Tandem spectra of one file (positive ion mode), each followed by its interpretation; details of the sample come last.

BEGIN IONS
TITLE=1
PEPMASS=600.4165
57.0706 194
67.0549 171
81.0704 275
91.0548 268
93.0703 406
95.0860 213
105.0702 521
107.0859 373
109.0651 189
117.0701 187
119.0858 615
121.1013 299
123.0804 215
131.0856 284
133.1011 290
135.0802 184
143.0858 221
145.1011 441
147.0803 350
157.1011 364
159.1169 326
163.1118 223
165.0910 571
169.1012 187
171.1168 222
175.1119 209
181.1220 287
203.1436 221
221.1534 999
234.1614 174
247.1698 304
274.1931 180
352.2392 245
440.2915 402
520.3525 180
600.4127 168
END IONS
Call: Low-mass fragments fit 145.1011 C11H13+, 119.0858 C9H11+, 105.0702 C8H9+. No confident formula. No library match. CE 27.5.

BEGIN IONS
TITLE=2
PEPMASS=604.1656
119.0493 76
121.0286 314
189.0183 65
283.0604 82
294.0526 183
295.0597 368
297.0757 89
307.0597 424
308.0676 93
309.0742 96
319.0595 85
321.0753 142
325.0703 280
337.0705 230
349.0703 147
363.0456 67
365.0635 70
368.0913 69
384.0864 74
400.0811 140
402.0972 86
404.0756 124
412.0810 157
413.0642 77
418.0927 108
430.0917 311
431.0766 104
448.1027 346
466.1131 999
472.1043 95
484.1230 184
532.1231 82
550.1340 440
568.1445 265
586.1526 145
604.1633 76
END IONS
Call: C28H30NO14+; most likely C28H29NO14 as [M+H]+. No structure assigned. (p = 0.85). CE 27.5.

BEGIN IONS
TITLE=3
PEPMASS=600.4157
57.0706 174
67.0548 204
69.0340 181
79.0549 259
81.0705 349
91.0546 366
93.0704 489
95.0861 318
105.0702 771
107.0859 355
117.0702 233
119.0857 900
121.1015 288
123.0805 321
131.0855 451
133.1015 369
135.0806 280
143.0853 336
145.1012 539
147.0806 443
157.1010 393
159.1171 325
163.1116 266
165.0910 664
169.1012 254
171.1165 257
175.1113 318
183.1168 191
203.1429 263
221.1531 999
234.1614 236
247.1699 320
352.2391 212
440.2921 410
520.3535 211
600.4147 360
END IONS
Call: Low-mass fragments fit 145.1012 C11H13+, 119.0857 C9H11+, 105.0702 C8H9+. No confident formula. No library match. CE 27.5.

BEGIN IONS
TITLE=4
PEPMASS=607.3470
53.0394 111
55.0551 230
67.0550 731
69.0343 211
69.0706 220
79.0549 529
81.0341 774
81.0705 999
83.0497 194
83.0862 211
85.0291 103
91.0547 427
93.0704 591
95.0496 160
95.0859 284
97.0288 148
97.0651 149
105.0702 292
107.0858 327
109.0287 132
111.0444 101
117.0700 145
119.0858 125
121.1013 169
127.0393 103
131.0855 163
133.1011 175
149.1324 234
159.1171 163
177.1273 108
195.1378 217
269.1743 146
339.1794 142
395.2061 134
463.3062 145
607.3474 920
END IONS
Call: Tentative composition C33H51O10+. (p = 0.78). CE 27.5.

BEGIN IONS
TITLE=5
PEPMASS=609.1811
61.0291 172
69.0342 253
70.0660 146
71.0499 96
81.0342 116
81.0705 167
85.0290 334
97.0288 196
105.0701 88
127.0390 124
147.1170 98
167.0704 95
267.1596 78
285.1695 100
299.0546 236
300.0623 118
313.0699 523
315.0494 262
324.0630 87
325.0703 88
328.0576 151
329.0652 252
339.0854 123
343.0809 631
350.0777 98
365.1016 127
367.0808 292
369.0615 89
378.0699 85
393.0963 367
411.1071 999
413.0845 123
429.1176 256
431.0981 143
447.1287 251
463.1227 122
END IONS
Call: Precursor loses C6H10O5 to 447.1287. Low-mass fragments fit 97.0288 C5H5O2+, 85.0290 C4H5O2+, 81.0705 C6H9+. No confident formula. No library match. CE 27.5.

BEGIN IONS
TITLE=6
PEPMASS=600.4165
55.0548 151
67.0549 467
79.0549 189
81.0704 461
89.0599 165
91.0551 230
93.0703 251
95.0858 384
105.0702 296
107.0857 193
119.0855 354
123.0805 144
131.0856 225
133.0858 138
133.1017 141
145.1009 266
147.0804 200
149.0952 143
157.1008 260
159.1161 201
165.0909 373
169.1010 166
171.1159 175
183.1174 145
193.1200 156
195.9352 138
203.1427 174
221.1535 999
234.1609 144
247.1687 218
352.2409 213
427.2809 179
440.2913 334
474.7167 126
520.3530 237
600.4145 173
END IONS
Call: Low-mass fragments fit 119.0855 C9H11+, 95.0858 C7H11+, 81.0704 C6H9+. No confident formula. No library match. CE 27.5.

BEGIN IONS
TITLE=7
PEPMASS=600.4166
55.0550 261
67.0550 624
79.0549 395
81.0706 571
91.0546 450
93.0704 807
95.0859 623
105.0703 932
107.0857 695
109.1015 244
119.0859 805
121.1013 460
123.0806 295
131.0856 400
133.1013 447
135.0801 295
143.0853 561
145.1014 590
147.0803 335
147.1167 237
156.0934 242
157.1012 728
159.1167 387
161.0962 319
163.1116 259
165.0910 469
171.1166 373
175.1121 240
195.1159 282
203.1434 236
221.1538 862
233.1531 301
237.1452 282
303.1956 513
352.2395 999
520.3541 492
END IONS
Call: Low-mass fragments fit 119.0859 C9H11+, 105.0703 C8H9+, 93.0704 C7H9+. Tentative formulas, best first: C36H59NO4P+, score 0.08. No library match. CE 27.5.

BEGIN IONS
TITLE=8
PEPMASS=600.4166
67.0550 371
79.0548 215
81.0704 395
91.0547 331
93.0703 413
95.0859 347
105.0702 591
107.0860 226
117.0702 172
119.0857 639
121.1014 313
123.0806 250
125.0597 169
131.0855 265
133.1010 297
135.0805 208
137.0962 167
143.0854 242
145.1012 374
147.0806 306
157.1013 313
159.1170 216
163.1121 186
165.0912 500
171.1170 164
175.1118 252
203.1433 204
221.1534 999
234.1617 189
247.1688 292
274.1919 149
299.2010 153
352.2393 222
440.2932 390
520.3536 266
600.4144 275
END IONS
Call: Low-mass fragments fit 119.0857 C9H11+, 105.0702 C8H9+, 93.0703 C7H9+. No confident formula. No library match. CE 27.5.

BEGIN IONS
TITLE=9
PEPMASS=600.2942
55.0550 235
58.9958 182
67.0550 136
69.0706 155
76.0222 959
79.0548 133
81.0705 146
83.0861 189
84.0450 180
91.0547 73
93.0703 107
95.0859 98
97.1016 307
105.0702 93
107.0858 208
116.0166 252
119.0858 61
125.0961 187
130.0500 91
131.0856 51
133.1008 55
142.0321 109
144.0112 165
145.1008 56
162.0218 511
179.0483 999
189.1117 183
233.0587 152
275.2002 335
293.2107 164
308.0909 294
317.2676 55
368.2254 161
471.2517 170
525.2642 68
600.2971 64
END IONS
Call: Tentative composition C28H46N3O9S+. (p = 0.86). CE 27.5.

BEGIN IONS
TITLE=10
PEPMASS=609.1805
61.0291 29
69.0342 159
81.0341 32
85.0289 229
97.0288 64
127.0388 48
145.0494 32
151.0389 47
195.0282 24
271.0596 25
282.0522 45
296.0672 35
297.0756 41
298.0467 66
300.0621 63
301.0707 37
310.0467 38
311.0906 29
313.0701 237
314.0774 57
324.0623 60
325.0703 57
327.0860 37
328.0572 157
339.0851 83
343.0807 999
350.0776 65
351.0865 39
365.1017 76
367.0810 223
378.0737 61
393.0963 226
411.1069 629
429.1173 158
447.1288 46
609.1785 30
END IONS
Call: Precursor loses C6H12O6 to 429.1173. C28H33O15+; most likely C28H32O15 as [M+H]+. No structure assigned. CE 27.5.

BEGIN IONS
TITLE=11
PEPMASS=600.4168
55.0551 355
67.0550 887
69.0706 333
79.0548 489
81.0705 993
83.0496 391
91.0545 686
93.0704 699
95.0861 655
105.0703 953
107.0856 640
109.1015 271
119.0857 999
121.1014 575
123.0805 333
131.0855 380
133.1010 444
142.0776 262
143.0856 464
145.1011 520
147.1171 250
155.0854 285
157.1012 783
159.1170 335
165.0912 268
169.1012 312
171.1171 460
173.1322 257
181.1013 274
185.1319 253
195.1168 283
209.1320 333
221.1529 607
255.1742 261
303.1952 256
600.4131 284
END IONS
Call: Low-mass fragments fit 157.1012 C12H13+, 119.0857 C9H11+, 105.0703 C8H9+. No confident formula. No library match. CE 27.5.

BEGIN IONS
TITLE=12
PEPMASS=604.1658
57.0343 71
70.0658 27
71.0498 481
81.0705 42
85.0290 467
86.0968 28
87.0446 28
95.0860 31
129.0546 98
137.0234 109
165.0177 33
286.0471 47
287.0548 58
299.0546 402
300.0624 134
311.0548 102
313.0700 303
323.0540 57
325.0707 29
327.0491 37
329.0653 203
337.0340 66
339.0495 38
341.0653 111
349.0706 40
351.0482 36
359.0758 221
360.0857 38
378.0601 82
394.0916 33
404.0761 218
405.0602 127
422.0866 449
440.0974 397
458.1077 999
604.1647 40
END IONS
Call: C28H30NO14+; most likely C28H29NO14 as [M+H]+. No structure assigned. (p = 0.85). CE 27.5.

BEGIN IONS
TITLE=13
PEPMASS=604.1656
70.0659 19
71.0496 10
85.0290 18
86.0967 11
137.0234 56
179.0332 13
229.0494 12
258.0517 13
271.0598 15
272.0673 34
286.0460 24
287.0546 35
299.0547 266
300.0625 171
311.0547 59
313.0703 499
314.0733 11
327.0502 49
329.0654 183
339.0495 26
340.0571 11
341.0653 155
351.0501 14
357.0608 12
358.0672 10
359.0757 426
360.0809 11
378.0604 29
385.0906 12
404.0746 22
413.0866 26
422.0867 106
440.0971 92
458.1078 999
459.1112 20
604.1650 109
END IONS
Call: C28H30NO14+; most likely C28H29NO14 as [M+H]+. No structure assigned. (p = 0.84). CE 27.5.

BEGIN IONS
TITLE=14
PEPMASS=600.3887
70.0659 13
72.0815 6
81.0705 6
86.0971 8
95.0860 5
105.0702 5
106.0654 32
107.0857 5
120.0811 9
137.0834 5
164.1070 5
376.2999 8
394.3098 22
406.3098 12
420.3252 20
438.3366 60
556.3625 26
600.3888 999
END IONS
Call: Precursor loses C6H10O5 to 438.3366. Low-mass fragments fit 120.0811 C8H10N+, 106.0654 C7H8N+, 86.0971 C5H12N+. No confident formula. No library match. CE 27.5.

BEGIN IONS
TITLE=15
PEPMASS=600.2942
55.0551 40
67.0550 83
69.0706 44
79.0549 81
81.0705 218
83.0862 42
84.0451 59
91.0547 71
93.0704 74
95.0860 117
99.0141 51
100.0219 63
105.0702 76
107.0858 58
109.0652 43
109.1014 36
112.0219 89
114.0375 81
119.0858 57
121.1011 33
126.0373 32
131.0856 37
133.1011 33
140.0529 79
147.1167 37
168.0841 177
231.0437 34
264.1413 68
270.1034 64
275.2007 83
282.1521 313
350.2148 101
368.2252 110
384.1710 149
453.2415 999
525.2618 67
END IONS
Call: Low-mass fragments fit 105.0702 C8H9+, 95.0860 C7H11+, 81.0705 C6H9+. No confident formula. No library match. CE 27.5.

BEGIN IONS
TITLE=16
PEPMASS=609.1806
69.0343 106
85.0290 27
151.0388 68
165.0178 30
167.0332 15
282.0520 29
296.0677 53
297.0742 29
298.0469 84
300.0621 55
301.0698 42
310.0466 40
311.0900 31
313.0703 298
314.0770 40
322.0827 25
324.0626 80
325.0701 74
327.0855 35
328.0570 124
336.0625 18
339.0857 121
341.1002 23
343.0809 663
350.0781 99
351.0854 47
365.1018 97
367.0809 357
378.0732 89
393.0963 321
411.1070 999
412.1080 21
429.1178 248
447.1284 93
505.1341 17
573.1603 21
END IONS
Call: Precursor loses C6H12O6 to 429.1178. C28H33O15+; most likely C28H32O15 as [M+H]+. No structure assigned. CE 27.5.

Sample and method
Organism listed for the study: Passiflora edulis
Instrument: Q Exactive
Title: Reference metabolome of Passiflora edulis, several tissues, redundant spectra removed
